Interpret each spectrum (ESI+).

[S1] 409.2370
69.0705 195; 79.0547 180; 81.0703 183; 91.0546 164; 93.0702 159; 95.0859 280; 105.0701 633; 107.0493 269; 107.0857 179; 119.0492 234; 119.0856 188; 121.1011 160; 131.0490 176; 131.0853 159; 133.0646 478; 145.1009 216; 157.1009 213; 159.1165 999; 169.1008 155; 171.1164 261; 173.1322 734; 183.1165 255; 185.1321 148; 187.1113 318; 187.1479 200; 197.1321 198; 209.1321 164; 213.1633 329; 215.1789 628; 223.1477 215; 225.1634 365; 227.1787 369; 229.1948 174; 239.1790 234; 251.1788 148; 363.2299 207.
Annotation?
Low-mass fragments fit 173.1322 C13H17+, 171.1164 C13H15+, 169.1008 C13H13+, 159.1165 C12H15+, 157.1009 C12H13+, 145.1009 C11H13+, 131.0853 C10H11+, 119.0856 C9H11+, 107.0857 C8H11+, 107.0493 C7H7O+, 105.0701 C8H9+, 95.0859 C7H11+, 93.0702 C7H9+, 91.0546 C7H7+. RT 3201 s.

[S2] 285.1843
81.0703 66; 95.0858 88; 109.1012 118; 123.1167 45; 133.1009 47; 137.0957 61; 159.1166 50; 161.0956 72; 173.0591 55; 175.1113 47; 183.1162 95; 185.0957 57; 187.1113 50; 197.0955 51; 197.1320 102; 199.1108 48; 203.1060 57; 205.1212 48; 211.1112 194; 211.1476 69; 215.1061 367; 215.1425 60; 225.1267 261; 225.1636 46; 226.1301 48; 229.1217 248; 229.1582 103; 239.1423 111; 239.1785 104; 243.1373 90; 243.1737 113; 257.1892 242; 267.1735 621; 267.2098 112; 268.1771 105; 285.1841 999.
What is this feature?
Low-mass fragments fit 161.0956 C11H13O+, 159.1166 C12H15+, 137.0957 C9H13O+, 133.1009 C10H13+, 123.1167 C9H15+, 109.1012 C8H13+, 95.0858 C7H11+. RT 3202 s.

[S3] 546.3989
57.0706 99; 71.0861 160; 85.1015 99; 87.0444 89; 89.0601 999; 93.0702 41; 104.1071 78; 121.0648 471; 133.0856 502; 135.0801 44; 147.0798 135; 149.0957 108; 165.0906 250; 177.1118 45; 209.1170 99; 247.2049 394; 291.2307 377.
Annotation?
Low-mass fragments fit 149.0957 C10H13O+, 147.0798 C10H11O+, 133.0856 C6H13O3+, 121.0648 C8H9O+, 104.1071 C5H14NO+, 89.0601 C4H9O2+, 87.0444 C4H7O2+, 85.1015 C6H13+. RT 3200 s.

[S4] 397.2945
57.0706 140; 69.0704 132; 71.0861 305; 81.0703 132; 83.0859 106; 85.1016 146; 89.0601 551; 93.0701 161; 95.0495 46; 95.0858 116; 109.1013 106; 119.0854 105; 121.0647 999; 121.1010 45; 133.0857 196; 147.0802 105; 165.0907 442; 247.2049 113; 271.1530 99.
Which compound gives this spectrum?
Low-mass fragments fit 165.0907 C10H13O2+, 133.0857 C6H13O3+, 121.0647 C8H9O+, 119.0854 C9H11+, 109.1013 C8H13+, 95.0858 C7H11+, 93.0701 C7H9+, 89.0601 C4H9O2+. RT 3199 s.

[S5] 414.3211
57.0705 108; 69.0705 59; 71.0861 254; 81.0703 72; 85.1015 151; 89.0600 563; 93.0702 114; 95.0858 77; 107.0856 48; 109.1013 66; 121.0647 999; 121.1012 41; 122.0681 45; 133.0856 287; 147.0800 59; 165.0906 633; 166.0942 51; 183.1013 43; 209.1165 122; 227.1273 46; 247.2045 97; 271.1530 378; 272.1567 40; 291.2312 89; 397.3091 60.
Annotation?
Low-mass fragments fit 147.0800 C10H11O+, 133.0856 C6H13O3+, 121.0647 C8H9O+, 109.1013 C8H13+, 95.0858 C7H11+, 93.0702 C7H9+, 89.0600 C4H9O2+, 85.1015 C6H13+. RT 3196 s.

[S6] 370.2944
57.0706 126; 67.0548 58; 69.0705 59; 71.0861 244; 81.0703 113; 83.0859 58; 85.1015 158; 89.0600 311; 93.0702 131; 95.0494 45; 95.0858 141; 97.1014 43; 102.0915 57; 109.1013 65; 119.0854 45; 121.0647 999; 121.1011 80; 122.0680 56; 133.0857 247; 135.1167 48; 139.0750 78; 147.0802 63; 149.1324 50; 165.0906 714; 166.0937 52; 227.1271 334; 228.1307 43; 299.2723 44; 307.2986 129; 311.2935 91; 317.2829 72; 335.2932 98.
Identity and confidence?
Low-mass fragments fit 133.0857 C6H13O3+, 121.0647 C8H9O+, 109.1013 C8H13+, 102.0915 C5H12NO+, 95.0858 C7H11+, 93.0702 C7H9+, 89.0600 C4H9O2+, 83.0859 C6H11+. RT 3199 s.

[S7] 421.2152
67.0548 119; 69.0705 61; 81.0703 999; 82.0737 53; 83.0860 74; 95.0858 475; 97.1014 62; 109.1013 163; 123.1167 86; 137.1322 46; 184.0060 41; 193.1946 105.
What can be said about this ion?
Low-mass fragments fit 123.1167 C9H15+, 109.1013 C8H13+, 97.1014 C7H13+, 95.0858 C7H11+. RT 3198 s.

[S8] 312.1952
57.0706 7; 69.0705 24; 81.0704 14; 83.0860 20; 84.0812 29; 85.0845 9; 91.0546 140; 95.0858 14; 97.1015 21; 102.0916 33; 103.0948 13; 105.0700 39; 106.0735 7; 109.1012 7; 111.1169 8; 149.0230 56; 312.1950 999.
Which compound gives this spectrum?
Low-mass fragments fit 111.1169 C8H15+, 109.1012 C8H13+, 105.0700 C8H9+, 102.0916 C5H12NO+, 97.1015 C7H13+, 95.0858 C7H11+, 91.0546 C7H7+. RT 3200 s.

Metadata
Organism: Aspergillus wentii
Instrument: Q Exactive
Study: FAC-MS A terreus
